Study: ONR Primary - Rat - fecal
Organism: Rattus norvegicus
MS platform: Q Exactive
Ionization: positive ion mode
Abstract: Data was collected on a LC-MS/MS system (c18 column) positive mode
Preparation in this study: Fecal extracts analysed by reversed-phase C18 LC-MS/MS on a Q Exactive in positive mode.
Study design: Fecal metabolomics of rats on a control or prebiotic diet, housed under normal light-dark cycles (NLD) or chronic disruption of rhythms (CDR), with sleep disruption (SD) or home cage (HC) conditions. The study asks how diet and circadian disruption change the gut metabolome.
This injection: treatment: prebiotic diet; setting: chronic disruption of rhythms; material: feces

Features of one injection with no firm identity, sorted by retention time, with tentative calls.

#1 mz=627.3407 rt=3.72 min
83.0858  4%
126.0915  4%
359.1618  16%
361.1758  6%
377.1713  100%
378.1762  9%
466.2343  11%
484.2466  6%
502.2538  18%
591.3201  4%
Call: Ion formula probably C33H47N4O8+.
Fragment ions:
- 359.1618: C19H23N2O5+
- 361.1758: C19H25N2O5+
- 377.1713: C19H25N2O6+
- 466.2343: C26H32N3O5+ (C7H15NO3 lost)
- 502.2538: C26H36N3O7+ (C7H11NO lost)

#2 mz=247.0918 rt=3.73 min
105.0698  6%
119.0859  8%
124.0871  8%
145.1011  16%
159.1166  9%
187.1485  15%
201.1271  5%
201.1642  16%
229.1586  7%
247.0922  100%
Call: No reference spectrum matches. No confident formula. Fragments with one fitting formula: 145.1011 C11H13+, 124.0871 C6H10N3+, 119.0859 C9H11+, 105.0698 C8H9+.

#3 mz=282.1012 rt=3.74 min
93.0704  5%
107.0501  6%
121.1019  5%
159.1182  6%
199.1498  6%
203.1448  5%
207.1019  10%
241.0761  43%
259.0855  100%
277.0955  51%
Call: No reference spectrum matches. No confident formula. Fragments with one fitting formula: 121.1019 C9H13+, 93.0704 C7H9+.

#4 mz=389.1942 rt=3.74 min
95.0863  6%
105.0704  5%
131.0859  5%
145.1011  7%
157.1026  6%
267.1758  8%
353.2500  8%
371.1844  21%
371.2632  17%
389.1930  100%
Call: Ion formula probably C20H30NaO6+. A better scan would help confirm this.

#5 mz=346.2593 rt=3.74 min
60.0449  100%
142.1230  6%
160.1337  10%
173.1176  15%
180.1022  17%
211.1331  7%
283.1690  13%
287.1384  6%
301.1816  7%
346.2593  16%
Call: Ion formula probably C18H36NO5+. A better scan would help confirm this.
Fragment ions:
- 60.0449: C2H6NO+
- 142.1230: C8H16NO+
- 160.1337: C8H18NO2+ (C10H18O3 lost)
- 173.1176: C9H17O3+ (C9H19NO2 lost)
- 180.1022: C10H14NO2+ (C8H22O3 lost)
- 346.2593: C18H36NO5+ precursor

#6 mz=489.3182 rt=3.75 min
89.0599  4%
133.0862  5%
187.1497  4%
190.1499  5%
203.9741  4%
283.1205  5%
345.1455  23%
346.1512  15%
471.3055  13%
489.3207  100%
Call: Ion formula probably C27H46NaO6+. A better scan would help confirm this.

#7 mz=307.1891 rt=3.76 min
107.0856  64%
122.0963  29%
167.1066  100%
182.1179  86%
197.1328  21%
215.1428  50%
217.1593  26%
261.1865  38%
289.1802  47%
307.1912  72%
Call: Ion formula probably C18H27O4+.
Fragment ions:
- 107.0856: C8H11+
- 167.1066: C10H15O2+ (C8H12O2 lost)
- 197.1328: C15H17+ (C3H10O4 lost)
- 215.1428: C15H19O+ (C3H8O3 lost)
- 217.1593: C15H21O+ (C3H6O3 lost)
- 289.1802: C18H25O3+ (H2O lost)
- 307.1912: C18H27O4+ precursor

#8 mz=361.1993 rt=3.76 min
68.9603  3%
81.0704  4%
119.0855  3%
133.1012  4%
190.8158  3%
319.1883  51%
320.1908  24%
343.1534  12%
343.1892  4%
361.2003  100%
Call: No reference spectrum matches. No confident formula. Precursor loses C2H2O to 319.1883. Fragments with one fitting formula: 133.1012 C10H13+, 119.0855 C9H11+, 81.0704 C6H9+.

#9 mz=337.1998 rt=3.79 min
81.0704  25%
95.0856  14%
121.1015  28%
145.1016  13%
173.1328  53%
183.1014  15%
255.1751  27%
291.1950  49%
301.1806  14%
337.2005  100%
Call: Ion formula probably C19H29O5+. This ion alone may not settle the call.
Fragment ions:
- 81.0704: C6H9+
- 95.0856: C7H11+
- 121.1015: C9H13+
- 145.1016: C11H13+ (C8H16O5 lost)
- 173.1328: C13H17+ (C6H12O5 lost)
- 183.1014: C10H15O3+ (C9H14O2 lost)
- 255.1751: C18H23O+ (CH6O4 lost)
- 291.1950: C18H27O3+ (CH2O2 lost)
- 301.1806: C19H25O3+ (2 H2O lost)
- 337.2005: C19H29O5+ precursor

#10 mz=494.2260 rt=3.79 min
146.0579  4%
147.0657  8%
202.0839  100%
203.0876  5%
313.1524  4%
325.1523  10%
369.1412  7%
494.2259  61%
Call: Ion formula probably C25H33N3NaO6+. This ion alone may not settle the call.
Fragment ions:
- 146.0579: C7H9NNaO+
- 147.0657: C6H11O4+
- 202.0839: C10H13NNaO2+
- 325.1523: C17H22N2NaO3+ (C8H11NO3 lost)
- 369.1412: C18H22N2NaO5+ (C7H11NO lost)
- 494.2259: C25H33N3NaO6+ precursor

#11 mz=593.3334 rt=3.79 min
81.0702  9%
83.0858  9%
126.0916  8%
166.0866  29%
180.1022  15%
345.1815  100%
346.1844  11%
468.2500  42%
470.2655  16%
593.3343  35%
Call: Tentatively Urobilinogen, CCC1=C(C)C(Cc2[nH]c(Cc3[nH]c(CC4NC(=O)C(C)=C4CC)c(C)c3CCC(=O)O)c(CCC(=O)O)c2C)NC1=O (C33H44N4O6, [M+H]+). Likely class: Tetrapyrroles and derivatives.
Candidates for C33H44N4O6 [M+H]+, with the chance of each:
- Urobilinogen, CCC1=C(C)C(Cc2[nH]c(Cc3[nH]c(CC4NC(=O)C(C)=C4CC)c(C)c3CCC(=O)O)c(CCC(=O)O)c2C)NC1=O 0.54
- not listed 0.46
Fragment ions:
- 81.0702: C6H9+
- 83.0858: C6H11+
- 126.0916: C7H12NO+
- 166.0866: C9H12NO2+
- 180.1022: C10H14NO2+
- 345.1815: C19H25N2O4+
- 468.2500: C26H34N3O5+ (C7H11NO lost)
- 470.2655: C26H36N3O5+ (C7H9NO lost)
- 593.3343: C33H45N4O6+ precursor

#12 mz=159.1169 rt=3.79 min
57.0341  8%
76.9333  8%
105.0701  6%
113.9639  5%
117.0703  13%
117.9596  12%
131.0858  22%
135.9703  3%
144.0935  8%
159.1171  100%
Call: Ion formula C12H15+; adduct and structure open. A better scan would help confirm this.
Fragment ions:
- 105.0701: C8H9+ (C4H6 lost)
- 117.0703: C9H9+ (C3H6 lost)
- 131.0858: C10H11+ (C2H4 lost)
- 144.0935: C11H12+•
- 159.1171: C12H15+ precursor

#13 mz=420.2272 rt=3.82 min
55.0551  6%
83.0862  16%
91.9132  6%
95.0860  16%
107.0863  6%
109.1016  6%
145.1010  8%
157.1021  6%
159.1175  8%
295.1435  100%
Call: Ion formula probably C25H30N3O3+.
Fragment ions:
- 55.0551: C4H7+
- 83.0862: C6H11+
- 95.0860: C7H11+
- 107.0863: C8H11+
- 109.1016: C8H13+
- 145.1010: C11H13+
- 157.1021: C12H13+
- 159.1175: C12H15+
- 295.1435: C18H19N2O2+ (C7H11NO lost)

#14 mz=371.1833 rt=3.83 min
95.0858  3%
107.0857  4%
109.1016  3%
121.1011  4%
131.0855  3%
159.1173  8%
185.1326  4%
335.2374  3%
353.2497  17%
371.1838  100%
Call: Ion formula probably C20H28NaO5+.
Fragment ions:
- 95.0858: C7H11+
- 107.0857: C8H11+
- 109.1016: C8H13+
- 121.1011: C9H13+
- 131.0855: C10H11+
- 159.1173: C12H15+
- 185.1326: C14H17+ (C6H11NaO5 lost)
- 371.1838: C20H28NaO5+ precursor

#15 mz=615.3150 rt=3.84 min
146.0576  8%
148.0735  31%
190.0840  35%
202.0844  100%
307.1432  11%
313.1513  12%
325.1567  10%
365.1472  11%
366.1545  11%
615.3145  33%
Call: Tentatively Urobilinogen, CCC1=C(C)C(Cc2[nH]c(Cc3[nH]c(CC4NC(=O)C(C)=C4CC)c(C)c3CCC(=O)O)c(CCC(=O)O)c2C)NC1=O (C33H44N4O6, [M+Na]+). Likely class: Tetrapyrroles and derivatives.
Candidates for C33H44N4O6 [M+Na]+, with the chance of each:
- Urobilinogen, CCC1=C(C)C(Cc2[nH]c(Cc3[nH]c(CC4NC(=O)C(C)=C4CC)c(C)c3CCC(=O)O)c(CCC(=O)O)c2C)NC1=O 0.67
- CCC1=C(C)C(Cc2[nH]c(Cc3[nH]c(CC4NC(=O)C(CC)=C4C)c(C)c3CCC(=O)O)c(CCC(=O)O)c2C)NC1=O 0.08
- not listed 0.25
Fragment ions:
- 146.0576: C7H9NNaO+
- 148.0735: C7H11NNaO+
- 190.0840: C9H13NNaO2+
- 202.0844: C10H13NNaO2+
- 307.1432: C17H20N2NaO2+
- 313.1513: C13H21N4O5+
- 325.1567: C22H22NaO+
- 615.3145: C33H44N4NaO6+ precursor

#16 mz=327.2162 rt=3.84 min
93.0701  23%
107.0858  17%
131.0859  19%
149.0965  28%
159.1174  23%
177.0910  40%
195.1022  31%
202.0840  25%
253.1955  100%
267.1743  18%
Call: Ion formula probably C18H31O5+. A better scan would help confirm this.
Fragment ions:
- 93.0701: C7H9+
- 107.0858: C8H11+
- 131.0859: C10H11+ (C8H20O5 lost)
- 149.0965: C10H13O+ (C8H18O4 lost)
- 159.1174: C12H15+ (C6H16O5 lost)
- 177.0910: C11H13O2+ (C7H18O3 lost)
- 195.1022: C11H15O3+ (C7H16O2 lost)

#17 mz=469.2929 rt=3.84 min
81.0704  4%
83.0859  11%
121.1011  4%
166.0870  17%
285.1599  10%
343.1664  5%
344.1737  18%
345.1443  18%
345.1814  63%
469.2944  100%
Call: Ion formula probably C27H42NaO5+. This ion alone may not settle the call. Some main peaks are unassigned, so the spectrum may be mixed.

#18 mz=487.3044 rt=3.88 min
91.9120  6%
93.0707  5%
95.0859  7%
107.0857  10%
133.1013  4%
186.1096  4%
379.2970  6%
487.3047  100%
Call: Ion formula probably C27H44NaO6+. A better scan would help confirm this.
Candidates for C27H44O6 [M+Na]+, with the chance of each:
- Ecdysone, CC(C(O)CCC(C)(C)O)C1CCC2(O)C3=CC(=O)C4CC(O)C(O)CC4(C)C3CCC12C 0.28
- Ponasterone A, CC(C)CCC(O)C(C)(O)C1CCC2(O)C3=CC(=O)C4CC(O)C(O)CC4(C)C3CCC12C 0.07
- not listed 0.65
Fragment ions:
- 93.0707: C7H9+
- 95.0859: C7H11+
- 107.0857: C8H11+
- 133.1013: C10H13+
- 379.2970: C25H40NaO+ (C2H4O5 lost)
- 487.3047: C27H44NaO6+ precursor

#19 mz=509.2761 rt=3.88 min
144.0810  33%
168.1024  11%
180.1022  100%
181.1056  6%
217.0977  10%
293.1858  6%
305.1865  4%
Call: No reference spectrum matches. Candidate ion formulas, none certain: C28H37N4O5+, score 0.22. Fragments with one fitting formula: 168.1024 C9H14NO2+, 144.0810 C10H10N+.

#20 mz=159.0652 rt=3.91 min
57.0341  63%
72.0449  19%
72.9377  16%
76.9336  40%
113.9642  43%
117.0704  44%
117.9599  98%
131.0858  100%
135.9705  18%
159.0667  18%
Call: Ion formula probably C7H11O4+. A better scan would help confirm this.

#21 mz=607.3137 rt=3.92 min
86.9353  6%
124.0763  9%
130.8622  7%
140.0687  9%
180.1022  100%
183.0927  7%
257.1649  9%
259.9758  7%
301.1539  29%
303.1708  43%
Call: Ion formula probably C33H43N4O7+.
Fragment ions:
- 124.0763: C7H10NO+
- 180.1022: C10H14NO2+
- 183.0927: C12H11N2+
- 257.1649: C16H21N2O+
- 301.1539: C17H21N2O3+
- 303.1708: C17H23N2O3+

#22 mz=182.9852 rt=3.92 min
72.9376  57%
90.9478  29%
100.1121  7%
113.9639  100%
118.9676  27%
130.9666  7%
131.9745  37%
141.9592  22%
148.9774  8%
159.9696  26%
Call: Reads as inorganic or metal-containing ion.

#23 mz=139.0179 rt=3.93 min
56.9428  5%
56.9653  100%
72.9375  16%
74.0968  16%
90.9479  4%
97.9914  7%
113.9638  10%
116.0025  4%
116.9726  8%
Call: Reads as inorganic or metal-containing ion.

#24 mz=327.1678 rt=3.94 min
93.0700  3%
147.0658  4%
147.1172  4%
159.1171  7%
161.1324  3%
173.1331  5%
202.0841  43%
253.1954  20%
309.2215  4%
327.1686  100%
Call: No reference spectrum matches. No confident formula. Fragments with one fitting formula: 173.1331 C13H17+, 161.1324 C12H17+, 159.1171 C12H15+, 147.1172 C11H15+, 93.0700 C7H9+.

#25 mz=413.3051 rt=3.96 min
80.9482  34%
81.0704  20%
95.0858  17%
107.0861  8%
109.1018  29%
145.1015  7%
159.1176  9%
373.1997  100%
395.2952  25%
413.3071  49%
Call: Ion formula C27H41O3+; adduct and structure open.

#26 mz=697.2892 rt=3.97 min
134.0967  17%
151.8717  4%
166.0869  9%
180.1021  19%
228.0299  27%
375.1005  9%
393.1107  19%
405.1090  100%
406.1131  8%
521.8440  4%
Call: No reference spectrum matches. No confident formula. Fragments with one fitting formula: 166.0869 C9H12NO2+, 134.0967 C9H12N+.

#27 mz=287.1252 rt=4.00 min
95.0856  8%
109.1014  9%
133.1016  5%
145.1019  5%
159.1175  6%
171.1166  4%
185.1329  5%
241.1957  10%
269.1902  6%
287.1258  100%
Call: Likely formula C15H20O4 ([M+Na]+, ion C15H20NaO4+).
Fragment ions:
- 95.0856: C7H11+ (C8H9NaO4 lost)
- 109.1014: C8H13+ (C7H7NaO4 lost)
- 133.1016: C10H13+ (C5H7NaO4 lost)
- 145.1019: C11H13+ (C4H7NaO4 lost)
- 159.1175: C12H15+ (C3H5NaO4 lost)
- 171.1166: C13H15+ (C2H5NaO4 lost)
- 185.1329: C14H17+ (CH3NaO4 lost)
- 287.1258: C15H20NaO4+ precursor

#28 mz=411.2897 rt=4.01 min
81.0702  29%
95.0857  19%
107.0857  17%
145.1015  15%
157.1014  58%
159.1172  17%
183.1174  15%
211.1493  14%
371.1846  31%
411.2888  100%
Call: Likely formula C27H42O5 ([M+H-2H2O]+, ion C27H39O3+). Likely class: Steroids and steroid derivatives.
Fragment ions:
- 81.0702: C6H9+
- 95.0857: C7H11+
- 107.0857: C8H11+
- 145.1015: C11H13+
- 157.1014: C12H13+
- 159.1172: C12H15+
- 183.1174: C14H15+
- 211.1493: C16H19+
- 411.2888: C27H39O3+ precursor

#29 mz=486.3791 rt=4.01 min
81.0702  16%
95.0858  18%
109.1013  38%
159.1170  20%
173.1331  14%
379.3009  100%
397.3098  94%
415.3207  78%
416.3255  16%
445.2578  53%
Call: Likely formula C27H48O6 ([M+NH4]+, ion C27H52NO6+). Likely class: Steroids and steroid derivatives.
Fragment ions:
- 81.0702: C6H9+
- 95.0858: C7H11+
- 109.1013: C8H13+
- 159.1170: C12H15+
- 173.1331: C13H17+
- 397.3098: C27H41O2+ (H11NO4 lost)
- 415.3207: C27H43O3+ (H9NO3 lost)

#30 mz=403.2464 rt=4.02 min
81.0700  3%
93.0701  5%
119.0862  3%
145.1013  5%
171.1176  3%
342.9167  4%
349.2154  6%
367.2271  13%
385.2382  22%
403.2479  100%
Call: Likely formula C24H34O5 ([M+H]+, ion C24H35O5+). Likely class: Steroids and steroid derivatives. A better scan would help confirm this.
Fragment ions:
- 81.0700: C6H9+
- 93.0701: C7H9+
- 119.0862: C9H11+
- 145.1013: C11H13+
- 171.1176: C13H15+
- 349.2154: C24H29O2+ (3 H2O lost)
- 367.2271: C24H31O3+ (2 H2O lost)
- 385.2382: C24H33O4+ (H2O lost)
- 403.2479: C24H35O5+ precursor
